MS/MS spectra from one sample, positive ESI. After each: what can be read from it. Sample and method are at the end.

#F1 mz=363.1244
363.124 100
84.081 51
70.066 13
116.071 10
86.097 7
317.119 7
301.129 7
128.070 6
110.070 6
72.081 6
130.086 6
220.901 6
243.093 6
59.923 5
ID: Losses from the precursor: CH2O2 to 317.119. Fragments with one fitting formula: 130.086 C6H12NO2+, 116.071 C5H10NO2+, 110.070 C5H8N3+, 86.097 C5H12N+, 84.081 C5H10N+, 72.081 C4H10N+, 70.066 C4H8N+. Possible markers: 84.081 (lysine or pipecolate immonium), 70.066 (proline immonium). Eluted at 0.4 min.

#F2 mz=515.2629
515.263 100 precursor
72.081 13 C4H10N+
206.117 13 C12H16NO2+
70.065 10 C4H8N+
212.220 8
344.285 7
86.097 7 C5H12N+
134.888 6
84.081 6 C5H10N+
233.911 6
244.025 6
ID: Ion C28H36N4NaO4+, likely [M+Na]+ of C28H36N4O4; structure open. Another ion of the same compound would help confirm this. Estimated probability 0.82. Eluted at 2.7 min.

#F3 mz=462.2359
462.234 100 precursor
72.081 12 C4H10N+
256.787 4
310.680 3
ID: Ion C25H33N3NaO4+, likely [M+Na]+ of C25H33N3O4; structure open. Another ion of the same compound would help confirm this. Estimated probability 0.87. Eluted at 2.9 min.

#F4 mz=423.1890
423.190 100 precursor
154.086 22 C8H12NO2+
84.081 11 C5H10N+
271.059 11
86.096 10 C5H12N+
201.125 9 C12H18NaO+
363.135 6
58.933 5
95.984 5 C4O3+•
57.052 5
51.057 4
ID: Ion C22H28N2NaO5+, likely [M+Na]+ of C22H28N2O5; structure open. Another ion of the same compound would help confirm this. Estimated probability 0.82. Eluted at 3.0 min.

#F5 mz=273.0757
123.044 100 C7H7O2+
273.075 68 precursor
179.034 54 C9H7O4+
107.049 33 C7H7O+
153.018 12 C7H5O4+
139.039 11 C7H7O3+
95.049 11 C6H7O+
151.039 9 C8H7O3+
163.040 9 C9H7O3+
249.042 9
111.044 5 C6H7O2+
135.044 3
245.081 3
ID: [M+H]+ of C15H12O5; a weak lead is BIDD:ER0071, O=C1c2c(O)cc(O)cc2OCC1c1ccc(O)cc1 or something close to it. Estimated probability 0.52. Eluted at 3.3 min.
Chance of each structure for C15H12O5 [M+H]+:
BIDD:ER0071, O=C1c2c(O)cc(O)cc2OCC1c1ccc(O)cc1 (0.31)
6-Hydroxydihydrodaidzein, O=C1c2cc(O)c(O)cc2OCC1c1ccc(O)cc1 (0.18)
8-Hydroxydihydrodaidzein, O=C1c2ccc(O)c(O)c2OCC1c1ccc(O)cc1 (0.05)
7,8-dihydroxy-3-(4-hydroxyphenyl)-3,4-dihydrochromen-2-one, O=C1Oc2c(ccc(O)c2O)CC1c1ccc(O)cc1 (0.04)
not listed (0.42)

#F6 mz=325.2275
86.096 100 C5H12N+
91.054 61 C7H7+ benzyl/tropylium
233.165 35 C14H21N2O+
83.049 28 C5H7O+
325.229 28 precursor
84.081 18 C5H10N+
55.055 6 C4H7+
95.085 5 C7H11+
81.070 5 C6H9+
133.102 4 C10H13+
207.139 4
117.069 4
289.178 4
261.186 4
137.097 4
202.086 4
307.239 4
107.085 4
109.101 3
69.070 3
78.019 3
ID: Likely Denatonium, CC[N+](CC)(CC(=O)Nc1c(C)cccc1C)Cc1ccccc1 (C21H29N2O, [M]+). Estimated probability 0.87. Eluted at 4.0 min.
Chance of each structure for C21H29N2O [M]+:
Denatonium, CC[N+](CC)(CC(=O)Nc1c(C)cccc1C)Cc1ccccc1 (0.87)
not listed (0.13)

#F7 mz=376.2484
376.248 100 precursor
149.060 42 C9H9O2+
161.060 20 C10H9O2+
163.075 18 C10H11O2+
137.060 13 C8H9O2+
175.076 8 C11H11O2+
147.044 5 C9H7O2+
95.085 5 C7H11+
135.117 5 C10H15+
341.210 5 C22H29O3+
123.044 5 C7H7O2+
69.070 4 C5H9+
189.092 4 C12H13O2+
93.070 4 C7H9+
123.117 4 C9H15+
133.100 4 C10H13+
266.738 4
344.037 4
363.682 3
177.878 3
173.060 3 C11H9O2+
66.984 3
ID: Tentative composition C22H34NO4+. Estimated probability 0.77. Eluted at 4.0 min.

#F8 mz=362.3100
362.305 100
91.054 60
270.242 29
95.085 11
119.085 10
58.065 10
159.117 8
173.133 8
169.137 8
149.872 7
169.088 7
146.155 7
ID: Fragments with one fitting formula: 159.117 C12H15+, 119.085 C9H11+, 95.085 C7H11+, 91.054 C7H7+, 58.065 C3H8N+. Possible markers: 91.054 (benzyl or tropylium). Eluted at 5.1 min.

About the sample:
Source: Mus musculus
Acquired on: Q Exactive
Strain: C57BL/6N
Time: post stress
Sleep: sleep deprivation
Treatment: MV
Extract: methanol-water (1:1)
Material: stool
Latitude and longitude as deposited: 42.06 N, 87.67 W
Method: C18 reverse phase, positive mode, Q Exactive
Data set: ONR Primary - Stool
Tags: sleep, GNPS, ONR, Stool, Metabolomics
